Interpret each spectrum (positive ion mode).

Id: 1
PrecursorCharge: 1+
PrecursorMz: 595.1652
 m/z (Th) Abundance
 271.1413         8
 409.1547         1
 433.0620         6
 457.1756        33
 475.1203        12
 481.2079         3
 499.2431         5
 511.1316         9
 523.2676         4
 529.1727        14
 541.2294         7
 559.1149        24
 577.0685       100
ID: Best ion formula, uncertain: C27H31O15+. This scan alone may not settle the call. Much of the strong signal is not assigned to this ion. Eluted at 37.9 min. CE 35.

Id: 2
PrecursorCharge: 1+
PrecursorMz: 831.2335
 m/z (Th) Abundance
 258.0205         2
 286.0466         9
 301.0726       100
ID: Ion formula C39H43O20+; adduct and structure open. This scan alone may not settle the call. Eluted at 38.2 min. CE 35.

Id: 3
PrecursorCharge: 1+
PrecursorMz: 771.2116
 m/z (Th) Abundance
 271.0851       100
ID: Best ion formula, uncertain: C37H39O18+. This scan alone may not settle the call. Much of the strong signal is not assigned to this ion. Eluted at 38.7 min. CE 35.

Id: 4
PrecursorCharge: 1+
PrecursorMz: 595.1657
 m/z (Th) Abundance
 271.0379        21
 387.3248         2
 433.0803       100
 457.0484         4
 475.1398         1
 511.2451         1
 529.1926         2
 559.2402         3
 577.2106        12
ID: Ion formula C27H31O15+; adduct and structure open. This scan alone may not settle the call. Eluted at 39.1 min. CE 35.

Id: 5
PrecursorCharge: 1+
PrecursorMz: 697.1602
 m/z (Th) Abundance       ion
 287.1095        88
 302.0634         1
 317.1816        29
 329.1416         5
 341.2817         1
 344.9238         1
 353.1917         1
 358.8528         2
 431.1229         2
 436.8822         1
 449.1282        53 C18H25O13+
 452.9324         4
 475.5122         1
 517.1582         6
 518.4969         1
 521.3149         1
 535.0936       100 C20H23O17+ (loss of C10H10O2)
 545.1084         1
 565.1401        56 C22H29O17+ (loss of C8H4O2)
 606.2188         1
 632.7780         2
 642.6183         3
 661.0361         2
 665.3922         3
 678.2308         6
 679.0984         9
ID: Best ion formula, uncertain: C30H33O19+. This scan alone may not settle the call. Eluted at 40.0 min. CE 35.
Candidates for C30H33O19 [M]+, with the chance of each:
  Cyanidin 3-(6''-malonylglucoside)-5-glucoside, O=C(O)CC(=O)OCC1OC(Oc2cc3c(OC4OC(CO)C(O)C(O)C4O)cc(O)cc3[o+]c2-c2ccc(O)c(O)c2)C(O)C(O)C1O: 9%
  O=C(O)CC(=O)OCC1OC(Oc2cc3c(O)cc(O)cc3[o+]c2-c2ccc(O)c(OC3OC(CO)C(O)C(O)C3O)c2)C(O)C(O)C1O: 3%
  not listed: 88%

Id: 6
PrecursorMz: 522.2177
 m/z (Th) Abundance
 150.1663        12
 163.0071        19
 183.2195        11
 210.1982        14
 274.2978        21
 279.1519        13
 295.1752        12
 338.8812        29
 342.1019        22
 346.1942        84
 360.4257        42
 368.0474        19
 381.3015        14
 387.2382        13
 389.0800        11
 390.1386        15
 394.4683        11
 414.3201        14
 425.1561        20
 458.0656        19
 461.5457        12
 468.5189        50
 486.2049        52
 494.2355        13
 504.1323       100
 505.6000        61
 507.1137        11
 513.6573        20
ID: Best ion formula, uncertain: C22H36NO13+. This scan alone may not settle the call. Much of the strong signal is not assigned to this ion. Eluted at 40.2 min. CE 35.

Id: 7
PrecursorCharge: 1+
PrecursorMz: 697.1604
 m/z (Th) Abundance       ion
 287.0346       100
 329.1553         5
 412.9495         1
 431.0777         2
 449.1416        89
 503.1657         3
 517.2044        11
 518.1486         1
 535.0579        19 C19H19O18+ (loss of C11H14O)
 665.2225        11
 678.0617         2
 679.1383         3
ID: Likely formula C30H32O19 ([M+H]+, ion C30H33O19+). Likely class: Flavonoids. This scan alone may not settle the call. Eluted at 38.8 min. CE 35.

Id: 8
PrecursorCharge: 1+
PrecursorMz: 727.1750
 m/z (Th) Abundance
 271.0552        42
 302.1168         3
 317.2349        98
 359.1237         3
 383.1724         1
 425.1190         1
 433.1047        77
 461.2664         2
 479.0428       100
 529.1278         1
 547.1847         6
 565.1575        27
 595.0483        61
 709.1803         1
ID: Ranked ion formulas (unconfirmed): C41H31N2O9S+, score 0.19. Eluted at 38.5 min. CE 35.

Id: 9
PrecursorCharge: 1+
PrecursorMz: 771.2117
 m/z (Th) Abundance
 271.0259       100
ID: Best ion formula, uncertain: C37H39O18+. This scan alone may not settle the call. Eluted at 38.7 min. CE 35.

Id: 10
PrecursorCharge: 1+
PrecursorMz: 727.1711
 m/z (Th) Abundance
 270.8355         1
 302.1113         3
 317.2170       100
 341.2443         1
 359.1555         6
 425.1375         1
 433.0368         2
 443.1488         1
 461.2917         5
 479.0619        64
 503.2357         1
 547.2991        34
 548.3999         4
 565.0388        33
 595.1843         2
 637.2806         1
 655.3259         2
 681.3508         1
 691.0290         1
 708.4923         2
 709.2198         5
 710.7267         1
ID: Best ion formula, uncertain: C31H35O20+. This scan alone may not settle the call. Much of the strong signal is not assigned to this ion. Eluted at 39.6 min. CE 35.

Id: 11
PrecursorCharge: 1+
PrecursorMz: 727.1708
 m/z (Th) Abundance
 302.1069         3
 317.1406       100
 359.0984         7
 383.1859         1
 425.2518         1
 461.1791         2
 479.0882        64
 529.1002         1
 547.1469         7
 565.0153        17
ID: Ion formula C31H35O20+; adduct and structure open. This scan alone may not settle the call. Eluted at 39.0 min. CE 35.

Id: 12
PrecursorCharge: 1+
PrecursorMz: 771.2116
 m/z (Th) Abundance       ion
 271.0667       100 C8H15O10+
 272.0617        47
ID: Best ion formula, uncertain: C37H39O18+. Eluted at 38.7 min. CE 35.

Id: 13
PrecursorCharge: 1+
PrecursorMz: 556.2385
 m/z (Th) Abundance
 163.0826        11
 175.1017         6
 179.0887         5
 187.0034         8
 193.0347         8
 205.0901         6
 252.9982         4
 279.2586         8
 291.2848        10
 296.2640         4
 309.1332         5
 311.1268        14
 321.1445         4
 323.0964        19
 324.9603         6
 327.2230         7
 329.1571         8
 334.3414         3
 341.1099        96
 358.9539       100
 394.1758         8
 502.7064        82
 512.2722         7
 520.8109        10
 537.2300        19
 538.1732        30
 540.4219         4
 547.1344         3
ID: Best ion formula, uncertain: C26H38NO12+. This scan alone may not settle the call. Much of the strong signal is not assigned to this ion. Eluted at 40.6 min. CE 35.

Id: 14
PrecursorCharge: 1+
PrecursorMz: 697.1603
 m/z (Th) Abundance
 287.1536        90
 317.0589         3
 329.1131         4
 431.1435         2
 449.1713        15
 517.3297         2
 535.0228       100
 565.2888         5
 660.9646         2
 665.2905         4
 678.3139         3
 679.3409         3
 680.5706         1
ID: Ion formula C30H33O19+; adduct and structure open. This scan alone may not settle the call. Much of the strong signal is not assigned to this ion. Eluted at 39.4 min. CE 35.

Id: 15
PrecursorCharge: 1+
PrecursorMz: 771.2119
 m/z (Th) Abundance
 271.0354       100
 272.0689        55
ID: Best ion formula, uncertain: C37H39O18+. This scan alone may not settle the call. Much of the strong signal is not assigned to this ion. Eluted at 38.7 min. CE 35.

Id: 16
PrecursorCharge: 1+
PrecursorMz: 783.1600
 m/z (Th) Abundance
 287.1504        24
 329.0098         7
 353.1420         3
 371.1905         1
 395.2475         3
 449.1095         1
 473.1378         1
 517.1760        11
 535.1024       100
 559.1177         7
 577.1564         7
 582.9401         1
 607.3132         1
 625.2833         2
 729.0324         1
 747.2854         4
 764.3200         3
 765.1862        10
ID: Best ion formula, uncertain: C33H35O22+. This scan alone may not settle the call. Eluted at 40.4 min. CE 35.

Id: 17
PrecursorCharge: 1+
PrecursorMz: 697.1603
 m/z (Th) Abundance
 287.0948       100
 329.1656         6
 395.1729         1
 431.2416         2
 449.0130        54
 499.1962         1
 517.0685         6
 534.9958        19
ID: Ion formula C30H33O19+; adduct and structure open. This scan alone may not settle the call. Eluted at 38.2 min. CE 35.

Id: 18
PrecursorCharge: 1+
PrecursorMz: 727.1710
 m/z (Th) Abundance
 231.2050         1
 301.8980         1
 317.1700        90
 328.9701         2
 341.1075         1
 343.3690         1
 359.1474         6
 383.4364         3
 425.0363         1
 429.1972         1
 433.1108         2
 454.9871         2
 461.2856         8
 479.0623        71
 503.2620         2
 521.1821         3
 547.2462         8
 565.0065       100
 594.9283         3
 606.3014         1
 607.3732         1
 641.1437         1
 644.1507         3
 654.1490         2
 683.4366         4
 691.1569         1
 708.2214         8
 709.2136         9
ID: Best ion formula, uncertain: C31H35O20+. This scan alone may not settle the call. Much of the strong signal is not assigned to this ion. Eluted at 40.1 min. CE 35.

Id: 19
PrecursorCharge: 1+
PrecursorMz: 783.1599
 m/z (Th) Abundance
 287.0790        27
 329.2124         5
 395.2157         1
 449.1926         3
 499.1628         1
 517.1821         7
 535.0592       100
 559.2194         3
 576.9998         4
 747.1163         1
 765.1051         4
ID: Best ion formula, uncertain: C33H35O22+. This scan alone may not settle the call. Eluted at 40.9 min. CE 35.

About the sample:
Listed for the study as a whole: Petroselinum crispum, blank sample
Instrument: LTQ-FT (Thermo Fisher Scientific)
This injection: treatment: greenhouse grown, 34S labeled; cultivar: Paramount; tissue: shoot; organism: Petroselinum crispum
Data set: LC-MS analysis of parsley
